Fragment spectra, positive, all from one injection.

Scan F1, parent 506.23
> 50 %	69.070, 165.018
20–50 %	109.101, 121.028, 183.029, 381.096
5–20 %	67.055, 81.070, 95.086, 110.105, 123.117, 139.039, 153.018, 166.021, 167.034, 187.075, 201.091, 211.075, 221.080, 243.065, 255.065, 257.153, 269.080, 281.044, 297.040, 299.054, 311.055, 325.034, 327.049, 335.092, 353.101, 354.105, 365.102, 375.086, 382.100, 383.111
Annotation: By mass alone: 165.018 C8H5O4+, 139.039 C7H7O3+, 123.117 C9H15+, 109.101 C8H13+, 95.086 C7H11+, 81.070 C6H9+, 69.070 C5H9+, 67.055 C5H7+. No formula scored well. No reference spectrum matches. Retention 4.7 min.

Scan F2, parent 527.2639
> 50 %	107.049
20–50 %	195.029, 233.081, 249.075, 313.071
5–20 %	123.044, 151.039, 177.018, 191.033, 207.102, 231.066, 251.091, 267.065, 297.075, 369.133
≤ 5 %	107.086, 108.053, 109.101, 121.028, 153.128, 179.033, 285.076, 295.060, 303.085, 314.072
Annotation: By mass alone: 123.044 C7H7O2+, 107.049 C7H7O+. No formula scored well. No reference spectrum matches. Retention 4.4 min.

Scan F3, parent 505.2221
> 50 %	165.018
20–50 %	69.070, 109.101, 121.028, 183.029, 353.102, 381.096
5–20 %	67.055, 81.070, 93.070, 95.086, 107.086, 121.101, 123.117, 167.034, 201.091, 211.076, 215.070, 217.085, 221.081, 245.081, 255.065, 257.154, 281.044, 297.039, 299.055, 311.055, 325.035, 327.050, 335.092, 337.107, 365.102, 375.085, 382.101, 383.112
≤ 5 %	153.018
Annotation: By mass alone: 165.018 C8H5O4+, 123.117 C9H15+, 109.101 C8H13+, 107.086 C8H11+, 95.086 C7H11+, 93.070 C7H9+, 81.070 C6H9+, 69.070 C5H9+, 67.055 C5H7+. No formula scored well. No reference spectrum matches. Retention 4.6 min.

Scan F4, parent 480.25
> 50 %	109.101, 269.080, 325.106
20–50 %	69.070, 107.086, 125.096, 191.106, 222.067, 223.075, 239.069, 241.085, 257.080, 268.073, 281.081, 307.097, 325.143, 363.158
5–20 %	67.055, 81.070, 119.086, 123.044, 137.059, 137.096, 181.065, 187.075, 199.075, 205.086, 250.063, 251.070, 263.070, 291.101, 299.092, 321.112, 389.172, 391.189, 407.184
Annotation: By mass alone: 137.096 C9H13O+, 125.096 C8H13O+, 123.044 C7H7O2+, 119.086 C9H11+, 109.101 C8H13+, 107.086 C8H11+, 81.070 C6H9+, 69.070 C5H9+, 67.055 C5H7+. No formula scored well. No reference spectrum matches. Retention 4.3 min.

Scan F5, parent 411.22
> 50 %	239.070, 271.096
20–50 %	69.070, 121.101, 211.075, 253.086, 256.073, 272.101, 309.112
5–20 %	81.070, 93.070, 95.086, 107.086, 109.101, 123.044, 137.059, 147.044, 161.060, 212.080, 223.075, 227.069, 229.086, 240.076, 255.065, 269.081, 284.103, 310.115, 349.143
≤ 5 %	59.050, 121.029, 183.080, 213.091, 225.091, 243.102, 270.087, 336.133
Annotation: By mass alone: 123.044 C7H7O2+, 109.101 C8H13+, 107.086 C8H11+, 95.086 C7H11+, 93.070 C7H9+, 81.070 C6H9+, 69.070 C5H9+. No formula scored well. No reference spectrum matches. Retention 4.6 min.

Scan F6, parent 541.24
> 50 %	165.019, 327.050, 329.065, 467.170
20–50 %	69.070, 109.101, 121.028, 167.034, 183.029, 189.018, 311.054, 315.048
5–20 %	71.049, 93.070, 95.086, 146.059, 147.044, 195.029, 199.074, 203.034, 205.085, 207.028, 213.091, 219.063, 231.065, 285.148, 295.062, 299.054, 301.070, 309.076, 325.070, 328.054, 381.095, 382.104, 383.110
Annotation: By mass alone: 109.101 C8H13+, 95.086 C7H11+, 93.070 C7H9+, 71.049 C4H7O+, 69.070 C5H9+. No formula scored well. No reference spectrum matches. Retention 4.7 min.

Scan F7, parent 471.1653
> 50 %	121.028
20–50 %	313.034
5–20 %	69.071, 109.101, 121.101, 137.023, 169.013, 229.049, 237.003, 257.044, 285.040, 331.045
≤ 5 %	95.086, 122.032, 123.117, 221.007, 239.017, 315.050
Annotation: By mass alone: 109.101 C8H13+. No formula scored well. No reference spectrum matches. Retention 4.5 min.

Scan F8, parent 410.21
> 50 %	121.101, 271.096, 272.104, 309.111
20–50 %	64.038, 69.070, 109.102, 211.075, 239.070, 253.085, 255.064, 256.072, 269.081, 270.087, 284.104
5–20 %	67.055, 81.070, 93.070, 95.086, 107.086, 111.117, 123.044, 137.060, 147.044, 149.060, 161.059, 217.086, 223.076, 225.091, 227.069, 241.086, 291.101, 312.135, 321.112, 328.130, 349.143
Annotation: By mass alone: 123.044 C7H7O2+, 111.117 C8H15+, 109.102 C8H13+, 107.086 C8H11+, 95.086 C7H11+, 93.070 C7H9+, 81.070 C6H9+, 69.070 C5H9+, 67.055 C5H7+. No formula scored well. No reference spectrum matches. Retention 4.6 min.

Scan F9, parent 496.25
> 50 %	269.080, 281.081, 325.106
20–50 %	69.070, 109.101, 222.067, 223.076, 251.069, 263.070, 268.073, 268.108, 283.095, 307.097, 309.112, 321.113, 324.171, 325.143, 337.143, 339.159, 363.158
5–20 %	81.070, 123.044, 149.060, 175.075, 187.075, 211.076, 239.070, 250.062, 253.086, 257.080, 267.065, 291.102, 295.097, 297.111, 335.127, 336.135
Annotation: By mass alone: 123.044 C7H7O2+, 109.101 C8H13+, 81.070 C6H9+, 69.070 C5H9+. No formula scored well. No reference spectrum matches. Retention 4.5 min.

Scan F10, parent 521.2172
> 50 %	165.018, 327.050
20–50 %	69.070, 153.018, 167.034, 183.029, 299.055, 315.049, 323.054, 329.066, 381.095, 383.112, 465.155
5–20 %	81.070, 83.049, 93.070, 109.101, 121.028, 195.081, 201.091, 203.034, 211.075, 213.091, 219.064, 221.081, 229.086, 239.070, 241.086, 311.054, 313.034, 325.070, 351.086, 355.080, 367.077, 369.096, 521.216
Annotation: By mass alone: 165.018 C8H5O4+, 109.101 C8H13+, 93.070 C7H9+, 83.049 C5H7O+, 81.070 C6H9+, 69.070 C5H9+. No formula scored well. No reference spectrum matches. Retention 4.5 min.

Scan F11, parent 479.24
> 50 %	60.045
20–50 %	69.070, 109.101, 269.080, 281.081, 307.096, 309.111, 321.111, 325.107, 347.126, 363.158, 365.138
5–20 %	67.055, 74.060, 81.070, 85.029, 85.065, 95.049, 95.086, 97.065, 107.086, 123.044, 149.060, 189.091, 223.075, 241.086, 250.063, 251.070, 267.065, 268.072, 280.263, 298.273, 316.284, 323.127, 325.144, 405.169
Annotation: By mass alone: 123.044 C7H7O2+, 109.101 C8H13+, 107.086 C8H11+, 97.065 C6H9O+, 95.086 C7H11+, 95.049 C6H7O+, 85.065 C5H9O+, 85.029 C4H5O2+, 81.070 C6H9+, 74.060 C3H8NO+, 69.070 C5H9+, 67.055 C5H7+. No formula scored well. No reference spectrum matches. Retention 4.4 min.

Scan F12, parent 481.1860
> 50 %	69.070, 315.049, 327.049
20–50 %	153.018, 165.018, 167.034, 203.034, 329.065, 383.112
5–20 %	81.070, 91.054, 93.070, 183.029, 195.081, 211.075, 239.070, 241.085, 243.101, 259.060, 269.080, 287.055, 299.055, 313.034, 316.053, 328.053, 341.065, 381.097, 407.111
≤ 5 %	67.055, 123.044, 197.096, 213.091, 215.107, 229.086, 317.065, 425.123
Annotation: Likely calcium adduct ion: CaC18H36N3O7Cl+. Retention 4.5 min.

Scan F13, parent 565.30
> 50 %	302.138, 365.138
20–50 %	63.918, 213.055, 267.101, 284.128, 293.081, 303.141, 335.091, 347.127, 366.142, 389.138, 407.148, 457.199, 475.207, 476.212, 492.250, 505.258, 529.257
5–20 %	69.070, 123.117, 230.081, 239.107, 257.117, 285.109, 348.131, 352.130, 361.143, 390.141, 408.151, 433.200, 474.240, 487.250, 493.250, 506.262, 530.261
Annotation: By mass alone: 123.117 C9H15+, 69.070 C5H9+. No formula scored well. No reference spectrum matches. Retention 4.5 min.

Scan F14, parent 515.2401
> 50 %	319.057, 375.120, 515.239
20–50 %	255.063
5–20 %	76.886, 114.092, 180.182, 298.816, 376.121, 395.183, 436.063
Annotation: By mass alone: 114.092 C6H12NO+. No formula scored well. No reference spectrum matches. Retention 4.4 min.

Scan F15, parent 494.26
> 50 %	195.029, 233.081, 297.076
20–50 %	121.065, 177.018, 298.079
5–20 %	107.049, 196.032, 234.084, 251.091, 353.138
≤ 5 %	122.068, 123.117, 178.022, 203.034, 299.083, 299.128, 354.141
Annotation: Ion C30H37O6+, likely [M+H]+ of C30H36O6; structure open. What was isolated is the M+1 isotope of that ion. Retention 4.4 min.

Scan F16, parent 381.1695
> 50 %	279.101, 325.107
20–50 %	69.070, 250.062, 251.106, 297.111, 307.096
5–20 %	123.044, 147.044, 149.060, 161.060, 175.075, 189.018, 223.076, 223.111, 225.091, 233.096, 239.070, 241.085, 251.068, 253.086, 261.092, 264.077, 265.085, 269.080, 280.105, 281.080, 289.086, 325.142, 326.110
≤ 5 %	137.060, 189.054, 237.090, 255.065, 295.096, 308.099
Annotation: By mass alone: 123.044 C7H7O2+, 69.070 C5H9+. No formula scored well. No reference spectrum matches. Retention 4.4 min.

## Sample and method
Sample origin: Euphorbiaceae
MS platform: Q-Exactive Plus
Study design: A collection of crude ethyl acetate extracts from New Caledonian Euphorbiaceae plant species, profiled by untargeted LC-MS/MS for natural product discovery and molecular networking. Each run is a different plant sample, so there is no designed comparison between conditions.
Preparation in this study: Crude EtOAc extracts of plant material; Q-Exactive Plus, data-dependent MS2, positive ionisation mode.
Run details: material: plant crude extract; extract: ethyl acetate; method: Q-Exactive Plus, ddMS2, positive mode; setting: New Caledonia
Data set: New Caledonian Euphorbiaceae part1
MassIVE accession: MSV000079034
